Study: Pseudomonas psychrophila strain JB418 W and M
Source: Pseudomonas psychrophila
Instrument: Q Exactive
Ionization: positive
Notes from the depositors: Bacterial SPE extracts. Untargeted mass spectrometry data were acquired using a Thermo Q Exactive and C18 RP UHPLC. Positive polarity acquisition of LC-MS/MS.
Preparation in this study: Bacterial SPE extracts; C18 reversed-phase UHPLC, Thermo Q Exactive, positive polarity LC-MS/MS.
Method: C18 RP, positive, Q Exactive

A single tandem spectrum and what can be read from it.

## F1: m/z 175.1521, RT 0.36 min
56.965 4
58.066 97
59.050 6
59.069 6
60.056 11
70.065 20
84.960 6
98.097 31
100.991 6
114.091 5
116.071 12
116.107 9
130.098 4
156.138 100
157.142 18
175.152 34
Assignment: C9H20NO2+; most likely C9H19NO2 as [M+H]+. No structure assigned. The selected precursor is its M+1 isotope peak. Confidence 0.88.
